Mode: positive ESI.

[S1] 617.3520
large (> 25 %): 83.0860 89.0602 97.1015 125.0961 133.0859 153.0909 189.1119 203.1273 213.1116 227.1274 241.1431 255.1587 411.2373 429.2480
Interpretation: Fragment formulas: 227.1274 C12H19O4+, 189.1119 C9H17O4+, 125.0961 C8H13O+, 89.0602 C4H9O2+. Ion formula probably C31H53O12+. Elutes at 300 s.

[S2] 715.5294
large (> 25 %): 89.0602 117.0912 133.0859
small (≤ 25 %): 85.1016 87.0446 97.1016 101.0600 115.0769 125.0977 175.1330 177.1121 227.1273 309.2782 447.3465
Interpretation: Fragments with one fitting formula: 117.0912 C6H13O2+, 101.0600 C5H9O2+, 97.1016 C7H13+, 89.0602 C4H9O2+, 87.0446 C4H7O2+, 85.1016 C6H13+. Elutes at 300 s.

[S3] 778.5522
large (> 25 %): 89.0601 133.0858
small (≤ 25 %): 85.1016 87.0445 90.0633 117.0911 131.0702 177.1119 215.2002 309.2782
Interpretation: [M+NH4]+ of C37H76O15; a weak lead is CCCCCCCCCOCCOCCOCCOCCOCCOCCOCCOCCOCCOCCOCCOCCOCCOCCO or something close to it. Estimated probability 0.51. Elutes at 301 s.
Chance of each structure for C37H76O15 [M+NH4]+: 38% CCCCCCCCCOCCOCCOCCOCCOCCOCCOCCOCCOCCOCCOCCOCCOCCOCCO; 62% none of these

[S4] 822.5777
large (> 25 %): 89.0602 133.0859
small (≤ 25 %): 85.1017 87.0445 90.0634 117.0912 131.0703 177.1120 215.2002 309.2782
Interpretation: Fragment formulas: 89.0602 C4H9O2+, 87.0445 C4H7O2+, 85.1017 C6H13+. [M+NH4]+ of C39H80O16; a weak lead is CCCCCCCCCOCCOCCOCCOCCOCCOCCOCCOCCOCCOCCOCCOCCOCCOCCOCCO or something close to it. Estimated probability 0.50. Elutes at 302 s.
Chance of each structure for C39H80O16 [M+NH4]+: 34% CCCCCCCCCOCCOCCOCCOCCOCCOCCOCCOCCOCCOCCOCCOCCOCCOCCOCCO; 3% CCCCCCC(C)COCCOCCOCCOCCOCCOCCOCCOCCOCCOCCOCCOCCOCCOCCOCCO (in silico); 63% none of these

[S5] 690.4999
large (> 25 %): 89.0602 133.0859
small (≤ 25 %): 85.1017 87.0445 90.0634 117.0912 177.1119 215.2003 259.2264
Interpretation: Fragments: 117.0912 C6H13O2+, 89.0602 C4H9O2+, 87.0445 C4H7O2+, 85.1017 C6H13+. Tentatively CCCCCCCCCOCCOCCOCCOCCOCCOCCOCCOCCOCCOCCOCCOCCO (C33H68O13, [M+NH4]+). Estimated probability 0.52. Elutes at 302 s.
Chance of each structure for C33H68O13 [M+NH4]+: 52% CCCCCCCCCOCCOCCOCCOCCOCCOCCOCCOCCOCCOCCOCCOCCO; 48% none of these

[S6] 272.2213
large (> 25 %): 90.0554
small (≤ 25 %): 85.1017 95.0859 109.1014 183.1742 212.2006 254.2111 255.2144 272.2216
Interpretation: Losses from the precursor: H2O to 254.2111. Likely 2-(dodecanoylamino)propanoic acid, CCCCCCCCCCCC(=O)NC(C)C(=O)O or a close isomer (C15H29NO3, [M+H]+). Likely class: Carboxylic acids and derivatives. Estimated probability 0.81. Elutes at 302 s.
Chance of each structure for C15H29NO3 [M+H]+: 40% 2-(dodecanoylamino)propanoic acid, CCCCCCCCCCCC(=O)NC(C)C(=O)O; 17% N-Dodecanoyl-N-methylglycine, CCCCCCCCCCCC(=O)N(C)CC(=O)O; 43% none of these

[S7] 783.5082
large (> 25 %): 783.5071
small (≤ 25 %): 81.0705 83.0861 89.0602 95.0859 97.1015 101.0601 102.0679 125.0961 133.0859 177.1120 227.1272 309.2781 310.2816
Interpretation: Fragments with one fitting formula: 101.0601 C5H9O2+, 97.1015 C7H13+, 95.0859 C7H11+, 89.0602 C4H9O2+, 83.0861 C6H11+, 81.0705 C6H9+. Elutes at 303 s.

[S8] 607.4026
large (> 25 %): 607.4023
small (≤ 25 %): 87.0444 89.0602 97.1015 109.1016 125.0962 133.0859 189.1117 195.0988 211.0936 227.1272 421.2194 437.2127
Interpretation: Ion C29H60NaO11+, likely [M+Na]+ of C29H60O11; structure open. Another ion of the same compound would help confirm this. Estimated probability 0.89. Elutes at 303 s.

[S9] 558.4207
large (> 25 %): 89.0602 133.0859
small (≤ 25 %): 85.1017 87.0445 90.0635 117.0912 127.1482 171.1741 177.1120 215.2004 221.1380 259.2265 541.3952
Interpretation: Tentatively CCCCCCCCCOCCOCCOCCOCCOCCOCCOCCOCCOCCO (C27H56O10, [M+NH4]+). Estimated probability 0.69. Elutes at 303 s.
Chance of each structure for C27H56O10 [M+NH4]+: 69% CCCCCCCCCOCCOCCOCCOCCOCCOCCOCCOCCOCCO; 31% none of these

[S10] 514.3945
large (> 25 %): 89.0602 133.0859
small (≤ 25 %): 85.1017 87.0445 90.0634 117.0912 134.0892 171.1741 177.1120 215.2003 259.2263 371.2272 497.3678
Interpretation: Tentatively CCCCCCCCCOCCOCCOCCOCCOCCOCCOCCOCCO (C25H52O9, [M+NH4]+). Estimated probability 0.65. Elutes at 303 s.
Chance of each structure for C25H52O9 [M+NH4]+: 65% CCCCCCCCCOCCOCCOCCOCCOCCOCCOCCOCCO; 35% none of these

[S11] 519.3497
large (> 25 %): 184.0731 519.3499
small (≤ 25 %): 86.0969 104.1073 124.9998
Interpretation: Fragments with one fitting formula: 104.1073 C5H14NO+, 86.0969 C5H12N+. Elutes at 303 s.

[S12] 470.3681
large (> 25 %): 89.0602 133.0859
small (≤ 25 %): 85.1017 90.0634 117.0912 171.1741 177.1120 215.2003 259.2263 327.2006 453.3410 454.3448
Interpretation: Losses from the precursor: NH3 to 453.3410. Tentatively CCCCCCCCCOCCOCCOCCOCCOCCOCCOCCO (C23H48O8, [M+NH4]+). Estimated probability 0.62. Elutes at 304 s.
Chance of each structure for C23H48O8 [M+NH4]+: 62% CCCCCCCCCOCCOCCOCCOCCOCCOCCOCCO; 38% none of these

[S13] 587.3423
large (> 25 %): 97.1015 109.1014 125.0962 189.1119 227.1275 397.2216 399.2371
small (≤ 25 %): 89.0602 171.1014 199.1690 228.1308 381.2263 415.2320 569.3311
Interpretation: Losses from the precursor: H2O to 569.3311. Ion formula probably C30H51O11+. Elutes at 304 s.

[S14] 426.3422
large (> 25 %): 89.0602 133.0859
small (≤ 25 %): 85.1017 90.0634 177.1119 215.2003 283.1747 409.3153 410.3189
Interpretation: Losses from the precursor: NH3 to 409.3153. Tentatively CCCCCCCCCOCCOCCOCCOCCOCCOCCO (C21H44O7, [M+NH4]+). Estimated probability 0.66. Elutes at 304 s.
Chance of each structure for C21H44O7 [M+NH4]+: 66% CCCCCCCCCOCCOCCOCCOCCOCCOCCO; 34% none of these

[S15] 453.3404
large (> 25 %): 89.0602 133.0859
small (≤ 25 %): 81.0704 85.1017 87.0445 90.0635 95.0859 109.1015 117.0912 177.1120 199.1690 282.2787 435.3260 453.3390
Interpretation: Ion formula probably C23H49O8+. Estimated probability 0.65. Elutes at 304 s.
Chance of each structure for C23H48O8 [M+H]+: 37% CCCCCCCCCOCCOCCOCCOCCOCCOCCOCCO; 63% none of these

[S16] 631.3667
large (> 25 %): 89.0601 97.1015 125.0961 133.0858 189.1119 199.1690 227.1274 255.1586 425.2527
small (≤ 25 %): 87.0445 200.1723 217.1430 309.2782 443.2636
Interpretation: Ion formula probably C32H55O12+. Elutes at 305 s.

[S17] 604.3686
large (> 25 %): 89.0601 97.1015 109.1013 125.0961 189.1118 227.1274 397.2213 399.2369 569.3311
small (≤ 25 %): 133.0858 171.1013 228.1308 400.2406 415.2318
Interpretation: Losses from the precursor: H2O + NH3 to 569.3311. Ion formula probably C30H54NO11+. Elutes at 305 s.

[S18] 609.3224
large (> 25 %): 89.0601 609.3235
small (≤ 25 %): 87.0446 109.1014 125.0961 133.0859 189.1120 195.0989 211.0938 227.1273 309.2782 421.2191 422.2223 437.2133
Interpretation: Ion formula probably C30H50NaO11+. Elutes at 306 s.

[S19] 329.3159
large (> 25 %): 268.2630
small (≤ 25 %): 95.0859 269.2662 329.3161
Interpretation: [M+H]+ of C19H40N2O2; a weak lead is N,N-dimethyl-3-(tetradecanoylamino)propan-1-amine oxide, CCCCCCCCCCCCCC(=O)NCCC[N+](C)(C)[O-] or something close to it. Estimated probability 0.61. Elutes at 306 s.
Chance of each structure for C19H40N2O2 [M+H]+: 61% N,N-dimethyl-3-(tetradecanoylamino)propan-1-amine oxide, CCCCCCCCCCCCCC(=O)NCCC[N+](C)(C)[O-]; 39% none of these

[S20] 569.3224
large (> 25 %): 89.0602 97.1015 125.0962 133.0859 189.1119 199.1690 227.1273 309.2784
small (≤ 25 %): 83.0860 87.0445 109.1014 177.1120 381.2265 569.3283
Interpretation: Fragments with one fitting formula: 109.1014 C8H13+, 97.1015 C7H13+, 89.0602 C4H9O2+, 87.0445 C4H7O2+, 83.0860 C6H11+. Formula candidates: C30H50O8P+ (score 0.27, explains 94%); C32H45N2O7+ (score 0.17, explains 94%). Elutes at 306 s.

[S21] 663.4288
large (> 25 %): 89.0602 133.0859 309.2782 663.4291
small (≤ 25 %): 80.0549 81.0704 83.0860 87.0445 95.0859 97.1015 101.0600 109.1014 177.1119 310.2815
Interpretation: Fragments with one fitting formula: 109.1014 C8H13+, 101.0600 C5H9O2+, 97.1015 C7H13+, 95.0859 C7H11+, 89.0602 C4H9O2+, 87.0445 C4H7O2+, 83.0860 C6H11+, 81.0704 C6H9+. Formula candidates: C34H63O12+ (score 0.28, explains 86%). Elutes at 306 s.

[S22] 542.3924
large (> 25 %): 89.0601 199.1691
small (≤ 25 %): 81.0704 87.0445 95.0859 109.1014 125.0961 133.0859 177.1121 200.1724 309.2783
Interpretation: Tentatively CCCCCCCCCC(=O)OCCOCCOCCOCCOCCOCCOCCOCCO (C26H52O10, [M+NH4]+). Estimated probability 0.69. Elutes at 307 s.
Chance of each structure for C26H52O10 [M+NH4]+: 69% CCCCCCCCCC(=O)OCCOCCOCCOCCOCCOCCOCCOCCO; 31% none of these

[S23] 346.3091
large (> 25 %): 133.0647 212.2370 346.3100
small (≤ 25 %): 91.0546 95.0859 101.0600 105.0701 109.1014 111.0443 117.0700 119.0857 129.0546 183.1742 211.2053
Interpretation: Ion formula probably C23H40NO+. A better scan would help confirm this. Estimated probability 0.85. Elutes at 308 s.

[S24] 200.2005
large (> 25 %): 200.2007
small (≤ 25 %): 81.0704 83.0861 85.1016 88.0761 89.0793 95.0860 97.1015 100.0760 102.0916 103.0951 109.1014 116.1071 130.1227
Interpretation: Assigned ions: 102.0916 C5H12NO+, 88.0761 C4H10NO+. Likely Dodecanamide, CCCCCCCCCCCC(N)=O or a close isomer (C12H25NO, [M+H]+). Estimated probability 0.74. Elutes at 308 s.
Chance of each structure for C12H25NO [M+H]+: 74% Dodecanamide, CCCCCCCCCCCC(N)=O; 26% none of these

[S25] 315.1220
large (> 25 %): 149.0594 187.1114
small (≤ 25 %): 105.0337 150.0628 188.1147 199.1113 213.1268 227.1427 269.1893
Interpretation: Assigned ions: 199.1113 C14H15O+, 187.1114 C13H15O+, 149.0594 C9H9O2+, 105.0337 C7H5O+. Tentatively Diethylene glycol dibenzoate, O=C(OCCOCCOC(=O)c1ccccc1)c1ccccc1 (C18H18O5, [M+H]+). Estimated probability 0.66. Elutes at 309 s.
Chance of each structure for C18H18O5 [M+H]+: 66% Diethylene glycol dibenzoate, O=C(OCCOCCOC(=O)c1ccccc1)c1ccccc1; 34% none of these

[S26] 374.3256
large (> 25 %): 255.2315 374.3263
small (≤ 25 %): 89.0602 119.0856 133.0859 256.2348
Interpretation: Likely bis(2-hydroxyethyl)-methyl-(2-tetradecanoyloxyethyl)azanium, CCCCCCCCCCCCCC(=O)OCC[N+](C)(CCO)CCO or a close isomer (C21H44NO4, [M]+). Estimated probability 0.71. Elutes at 310 s.
Chance of each structure for C21H44NO4 [M]+: 71% bis(2-hydroxyethyl)-methyl-(2-tetradecanoyloxyethyl)azanium, CCCCCCCCCCCCCC(=O)OCC[N+](C)(CCO)CCO; 29% none of these

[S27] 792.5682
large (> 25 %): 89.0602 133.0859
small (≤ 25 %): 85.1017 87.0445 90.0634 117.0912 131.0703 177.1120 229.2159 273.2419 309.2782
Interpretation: [M+NH4]+ of C38H78O15; a weak lead is CCCCCCCCCCOCCOCCOCCOCCOCCOCCOCCOCCOCCOCCOCCOCCOCCOCCO or something close to it. Estimated probability 0.69. Elutes at 312 s.
Chance of each structure for C38H78O15 [M+NH4]+: 69% CCCCCCCCCCOCCOCCOCCOCCOCCOCCOCCOCCOCCOCCOCCOCCOCCOCCO; 31% none of these

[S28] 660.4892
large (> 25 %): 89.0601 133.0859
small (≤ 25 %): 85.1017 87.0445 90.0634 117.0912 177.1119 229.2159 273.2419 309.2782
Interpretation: [M+NH4]+ of C32H66O12; a weak lead is CCCCCCCCCCOCCOCCOCCOCCOCCOCCOCCOCCOCCOCCOCCO or something close to it. Estimated probability 0.58. Elutes at 312 s.
Chance of each structure for C32H66O12 [M+NH4]+: 58% CCCCCCCCCCOCCOCCOCCOCCOCCOCCOCCOCCOCCOCCOCCO; 42% none of these

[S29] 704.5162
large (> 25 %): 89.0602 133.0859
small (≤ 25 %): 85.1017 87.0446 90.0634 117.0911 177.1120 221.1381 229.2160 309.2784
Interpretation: Main product ions: 117.0911 C6H13O2+, 89.0602 C4H9O2+, 87.0446 C4H7O2+, 85.1017 C6H13+. [M+NH4]+ of C34H70O13; a weak lead is CCCCCCCCCCOCCOCCOCCOCCOCCOCCOCCOCCOCCOCCOCCOCCO or something close to it. Estimated probability 0.54. Elutes at 312 s.
Chance of each structure for C34H70O13 [M+NH4]+: 54% CCCCCCCCCCOCCOCCOCCOCCOCCOCCOCCOCCOCCOCCOCCOCCO; 46% none of these

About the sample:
Source given for the study: environmental samples
Mass spectrometer: Q Exactive
Material: surface swab
Extract: 50% ethanol swab
Setting: roommates apartment
Title: MS Human Habitat Group 4
